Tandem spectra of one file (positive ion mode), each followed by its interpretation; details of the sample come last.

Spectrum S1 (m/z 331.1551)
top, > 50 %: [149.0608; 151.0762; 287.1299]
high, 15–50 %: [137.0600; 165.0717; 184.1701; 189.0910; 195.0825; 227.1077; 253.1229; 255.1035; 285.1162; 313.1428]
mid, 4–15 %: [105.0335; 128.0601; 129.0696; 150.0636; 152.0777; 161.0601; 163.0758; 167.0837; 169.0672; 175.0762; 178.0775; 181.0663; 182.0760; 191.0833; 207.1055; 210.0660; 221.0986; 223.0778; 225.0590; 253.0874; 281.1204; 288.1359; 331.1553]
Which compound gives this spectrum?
C19H23O5+; most likely C19H22O5 as [M+H]+. No structure assigned. Elutes at 3.1 min.
Peak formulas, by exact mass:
  331.1553 C19H23O5+ (precursor)
  313.1428 C19H21O4+ (loss of H2O)
  287.1299 C17H19O4+ (loss of C2H4O)
  255.1035 C16H15O3+ (loss of C3H8O2)
  253.1229 C17H17O2+ (loss of C2H6O3)
  253.0874 C16H13O3+ (loss of C3H10O2)
  227.1077 C15H15O2+ (loss of C4H8O3)
  189.0910 C12H13O2+ (loss of C7H10O3)
  181.0663 C13H9O+ (loss of C6H14O4)
  175.0762 C11H11O2+ (loss of C8H12O3)
  163.0758 C10H11O2+ (loss of C9H12O3)
  161.0601 C10H9O2+ (loss of C9H14O3)
  151.0762 C9H11O2+ (loss of C10H12O3)
  149.0608 C9H9O2+ (loss of C10H14O3)
  137.0600 C8H9O2+ (loss of C11H14O3)
  129.0696 C10H9+
  105.0335 C7H5O+

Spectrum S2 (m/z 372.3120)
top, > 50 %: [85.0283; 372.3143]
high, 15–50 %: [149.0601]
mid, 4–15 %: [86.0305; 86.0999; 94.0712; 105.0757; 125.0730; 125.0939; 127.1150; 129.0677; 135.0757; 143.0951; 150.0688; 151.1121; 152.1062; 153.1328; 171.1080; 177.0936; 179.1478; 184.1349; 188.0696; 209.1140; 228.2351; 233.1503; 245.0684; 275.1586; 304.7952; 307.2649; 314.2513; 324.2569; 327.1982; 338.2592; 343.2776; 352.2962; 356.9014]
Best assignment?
Ion formula probably C21H42NO4+. Class: Fatty Acyls. Elutes at 4.8 min.
Peak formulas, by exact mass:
  372.3143 C21H42NO4+ (precursor)
  307.2649 C20H35O2+ (loss of CH7NO2)
  184.1349 C10H18NO2+ (loss of C11H24O2)
  152.1062 C9H14NO+
  151.1121 C10H15O+
  150.0688 C9H10O2+•
  149.0601 C9H9O2+
  85.0283 C4H5O2+

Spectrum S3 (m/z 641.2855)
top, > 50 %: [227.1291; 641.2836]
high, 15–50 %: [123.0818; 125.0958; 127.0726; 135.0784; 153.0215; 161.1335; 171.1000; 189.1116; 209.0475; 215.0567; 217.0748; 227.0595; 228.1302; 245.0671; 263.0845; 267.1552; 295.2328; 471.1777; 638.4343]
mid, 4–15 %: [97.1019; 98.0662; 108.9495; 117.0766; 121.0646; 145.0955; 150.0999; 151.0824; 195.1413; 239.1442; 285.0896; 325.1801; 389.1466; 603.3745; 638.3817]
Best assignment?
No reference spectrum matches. Formula: undetermined. Small ions: 161.1335 C12H17+, 123.0818 C8H11O+, 97.1019 C7H13+. Elutes at 4.5 min.

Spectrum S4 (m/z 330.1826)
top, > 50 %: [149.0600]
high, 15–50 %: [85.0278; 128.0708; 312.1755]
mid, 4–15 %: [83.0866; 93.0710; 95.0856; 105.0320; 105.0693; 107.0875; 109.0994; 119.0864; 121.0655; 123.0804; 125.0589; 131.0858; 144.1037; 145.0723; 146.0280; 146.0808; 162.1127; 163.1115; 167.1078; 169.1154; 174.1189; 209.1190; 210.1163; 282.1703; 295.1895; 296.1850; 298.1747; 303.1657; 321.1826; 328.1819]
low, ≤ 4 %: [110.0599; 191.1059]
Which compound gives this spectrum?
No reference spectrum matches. Formula: undetermined. Small ions: 146.0808 C6H12NO3+, 119.0864 C9H11+, 95.0856 C7H11+, 93.0710 C7H9+. Elutes at 3.4 min.

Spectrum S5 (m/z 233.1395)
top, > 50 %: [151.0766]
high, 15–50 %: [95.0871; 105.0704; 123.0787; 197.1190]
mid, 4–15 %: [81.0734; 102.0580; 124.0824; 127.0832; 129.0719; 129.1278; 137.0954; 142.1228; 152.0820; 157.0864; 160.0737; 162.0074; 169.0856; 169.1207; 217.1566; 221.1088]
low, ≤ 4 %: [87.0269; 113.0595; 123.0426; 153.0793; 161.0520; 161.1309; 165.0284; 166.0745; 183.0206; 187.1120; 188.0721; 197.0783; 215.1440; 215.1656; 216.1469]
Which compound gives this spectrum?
C11H21O5+; most likely C11H20O5 as [M+H]+. No structure assigned. Elutes at 3.0 min.
Peak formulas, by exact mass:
  197.1190 C11H17O3+ (loss of 2 H2O)
  169.0856 C9H13O3+ (loss of C2H8O2)
  157.0864 C8H13O3+ (loss of C3H8O2)
  151.0766 C9H11O2+ (loss of C2H10O3)
  137.0954 C9H13O+ (loss of C2H8O4)
  129.1278 C8H17O+ (loss of C3H4O4)
  105.0704 C8H9+ (loss of C3H12O5)

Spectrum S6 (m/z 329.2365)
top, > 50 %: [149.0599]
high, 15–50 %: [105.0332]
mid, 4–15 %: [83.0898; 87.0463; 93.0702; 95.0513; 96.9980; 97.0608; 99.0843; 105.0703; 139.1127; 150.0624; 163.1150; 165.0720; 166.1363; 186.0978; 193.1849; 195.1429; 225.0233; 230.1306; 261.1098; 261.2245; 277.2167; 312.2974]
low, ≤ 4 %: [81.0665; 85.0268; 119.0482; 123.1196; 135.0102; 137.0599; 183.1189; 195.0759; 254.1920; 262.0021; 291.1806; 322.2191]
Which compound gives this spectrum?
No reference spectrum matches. Formula: undetermined. Small ions: 139.1127 C9H15O+, 93.0702 C7H9+. Elutes at 4.4 min.

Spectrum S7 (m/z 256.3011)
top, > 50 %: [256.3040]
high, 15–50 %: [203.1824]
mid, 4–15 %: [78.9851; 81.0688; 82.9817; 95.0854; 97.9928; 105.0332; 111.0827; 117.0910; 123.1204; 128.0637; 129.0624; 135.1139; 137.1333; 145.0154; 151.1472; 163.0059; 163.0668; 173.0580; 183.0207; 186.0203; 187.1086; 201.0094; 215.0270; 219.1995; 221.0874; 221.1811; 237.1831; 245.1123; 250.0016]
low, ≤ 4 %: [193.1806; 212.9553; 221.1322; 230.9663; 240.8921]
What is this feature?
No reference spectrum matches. Formula: undetermined. Elutes at 4.9 min.

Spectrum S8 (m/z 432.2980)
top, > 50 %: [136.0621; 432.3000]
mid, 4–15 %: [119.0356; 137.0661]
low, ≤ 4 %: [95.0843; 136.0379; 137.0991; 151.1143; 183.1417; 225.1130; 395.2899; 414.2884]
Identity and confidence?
C23H38N5O3+; most likely C23H37N5O3 as [M+H]+. No structure assigned. Class: Imidazopyrimidines. Elutes at 4.1 min.
Peak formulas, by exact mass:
  432.3000 C23H38N5O3+ (precursor)
  136.0621 C5H6N5+
  119.0356 C5H3N4+
Candidates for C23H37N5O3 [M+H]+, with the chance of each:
  0.08 O=C(O)CCCCCCCCCCCCCCCCC(=O)Nc1ncnc2nc[nH]c12 (in silico)
  0.06 10-(6-aminopurin-9-yl)-8-oxooctadecanoic acid, CCCCCCCCC(CC(=O)CCCCCCC(=O)O)n1cnc2c(N)ncnc21
  0.04 9-(6-aminopurin-9-yl)-8-oxooctadecanoic acid, CCCCCCCCCC(C(=O)CCCCCCC(=O)O)n1cnc2c(N)ncnc21
  0.82 not listed

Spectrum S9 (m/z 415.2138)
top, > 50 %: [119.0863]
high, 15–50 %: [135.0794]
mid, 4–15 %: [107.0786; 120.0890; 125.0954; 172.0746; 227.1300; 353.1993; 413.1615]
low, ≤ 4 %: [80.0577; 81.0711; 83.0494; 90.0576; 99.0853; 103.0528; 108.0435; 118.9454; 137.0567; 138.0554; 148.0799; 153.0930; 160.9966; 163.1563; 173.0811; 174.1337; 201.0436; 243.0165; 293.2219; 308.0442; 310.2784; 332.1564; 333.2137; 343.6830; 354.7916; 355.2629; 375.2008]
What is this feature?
C24H31O6+; most likely C24H30O6 as [M+H]+. No structure assigned. Elutes at 4.5 min.
Peak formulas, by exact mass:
  227.1300 C12H19O4+ (loss of C12H12O2)
  125.0954 C8H13O+
  119.0863 C9H11+

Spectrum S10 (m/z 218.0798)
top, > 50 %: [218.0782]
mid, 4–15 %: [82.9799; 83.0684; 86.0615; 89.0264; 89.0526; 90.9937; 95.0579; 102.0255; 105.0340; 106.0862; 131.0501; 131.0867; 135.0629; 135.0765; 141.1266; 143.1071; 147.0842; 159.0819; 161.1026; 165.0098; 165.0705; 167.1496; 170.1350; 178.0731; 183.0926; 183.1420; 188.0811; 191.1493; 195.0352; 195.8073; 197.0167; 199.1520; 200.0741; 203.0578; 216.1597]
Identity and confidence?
The ion is C10H13NNaO3+. This ion alone may not settle the call. Elutes at 3.0 min.

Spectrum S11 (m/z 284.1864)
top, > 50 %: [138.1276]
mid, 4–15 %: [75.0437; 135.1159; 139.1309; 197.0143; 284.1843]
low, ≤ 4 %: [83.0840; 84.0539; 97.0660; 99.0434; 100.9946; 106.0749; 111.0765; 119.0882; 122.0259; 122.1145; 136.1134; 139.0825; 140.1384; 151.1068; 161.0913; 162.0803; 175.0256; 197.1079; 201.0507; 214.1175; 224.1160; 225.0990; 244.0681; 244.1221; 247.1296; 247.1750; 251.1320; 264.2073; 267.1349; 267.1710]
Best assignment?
Ion formula probably C15H26NO4+. Elutes at 3.5 min.
Peak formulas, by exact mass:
  284.1843 C15H26NO4+ (precursor)
  138.1276 C9H16N+ (loss of C6H10O4)
  135.1159 C10H15+ (loss of C5H11NO4)
  75.0437 C3H7O2+

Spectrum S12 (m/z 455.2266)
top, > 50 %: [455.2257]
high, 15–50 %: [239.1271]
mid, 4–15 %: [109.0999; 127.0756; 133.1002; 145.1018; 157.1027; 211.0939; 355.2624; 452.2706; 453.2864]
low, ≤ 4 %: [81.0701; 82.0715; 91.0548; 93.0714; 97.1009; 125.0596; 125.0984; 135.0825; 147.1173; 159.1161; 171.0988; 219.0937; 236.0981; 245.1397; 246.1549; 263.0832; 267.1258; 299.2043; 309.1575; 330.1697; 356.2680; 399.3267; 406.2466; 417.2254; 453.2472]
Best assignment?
Ion formula probably C21H36NaO9+. Elutes at 3.6 min.
Peak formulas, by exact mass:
  455.2257 C21H36NaO9+ (precursor)
  245.1397 C12H21O5+
  211.0939 C9H16NaO4+
  171.0988 C7H16NaO3+
  159.1161 C12H15+
  157.1027 C12H13+
  147.1173 C11H15+
  145.1018 C11H13+
  127.0756 C7H11O2+
  125.0596 C7H9O2+
  97.1009 C7H13+
  91.0548 C7H7+
  81.0701 C6H9+

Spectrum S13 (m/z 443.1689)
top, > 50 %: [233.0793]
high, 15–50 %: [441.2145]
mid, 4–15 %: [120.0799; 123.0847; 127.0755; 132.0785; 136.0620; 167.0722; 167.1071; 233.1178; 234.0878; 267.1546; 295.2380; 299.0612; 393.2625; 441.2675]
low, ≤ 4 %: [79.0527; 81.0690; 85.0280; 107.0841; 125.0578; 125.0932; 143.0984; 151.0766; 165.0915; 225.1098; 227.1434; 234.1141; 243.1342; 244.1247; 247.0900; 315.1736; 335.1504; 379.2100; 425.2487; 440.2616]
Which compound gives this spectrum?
Ion formula probably C22H28NaO8+. Elutes at 3.2 min.
Peak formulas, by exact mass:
  233.1178 C14H17O3+
  233.0793 C11H14NaO4+
  167.1071 C10H15O2+
  127.0755 C7H11O2+

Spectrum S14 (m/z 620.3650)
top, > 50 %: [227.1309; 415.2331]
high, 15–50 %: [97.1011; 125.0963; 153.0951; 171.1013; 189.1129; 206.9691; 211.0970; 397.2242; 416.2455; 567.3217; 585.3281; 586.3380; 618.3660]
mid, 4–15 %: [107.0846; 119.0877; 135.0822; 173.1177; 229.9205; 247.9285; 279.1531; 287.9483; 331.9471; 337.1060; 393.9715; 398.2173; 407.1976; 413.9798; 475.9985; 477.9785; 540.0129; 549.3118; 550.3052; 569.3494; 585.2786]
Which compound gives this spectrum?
Ion formula probably C30H54NO12+. Elutes at 4.5 min.
Peak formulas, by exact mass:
  586.3380 C30H50O11+•
  585.3281 C30H49O11+ (loss of H2O + NH3)
  567.3217 C30H47O10+ (loss of 2 H2O + NH3)
  550.3052 C29H44NO9+ (loss of CH10O3)
  415.2331 C21H35O8+
  398.2173 C20H32NO7+
  397.2242 C21H33O7+
  337.1060 C20H17O5+
  227.1309 C15H17NO+•
  211.0970 C11H15O4+
  189.1129 C9H17O4+
  173.1177 C9H17O3+
  171.1013 C9H15O3+
  125.0963 C8H13O+
  107.0846 C8H11+
  97.1011 C7H13+

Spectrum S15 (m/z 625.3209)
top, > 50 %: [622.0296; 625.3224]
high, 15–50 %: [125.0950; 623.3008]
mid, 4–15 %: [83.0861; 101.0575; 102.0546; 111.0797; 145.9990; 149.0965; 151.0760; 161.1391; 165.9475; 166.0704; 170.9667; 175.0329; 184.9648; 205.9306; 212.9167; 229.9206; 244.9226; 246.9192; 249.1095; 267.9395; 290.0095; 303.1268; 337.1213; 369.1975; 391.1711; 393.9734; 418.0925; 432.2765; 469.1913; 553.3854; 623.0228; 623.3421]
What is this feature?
Ion formula probably C30H50NaO12+. A better scan would help confirm this. Some main peaks are unassigned, so the spectrum may be mixed. Elutes at 4.5 min.

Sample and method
Species: Homo sapiens
Acquired on: maXis
Treatment: antibiotic use: Never
Clinical group: rotavirus vaccine responder
Cesarean delivery: No
Extract: 90% ethanol
Material: stool
Dataset: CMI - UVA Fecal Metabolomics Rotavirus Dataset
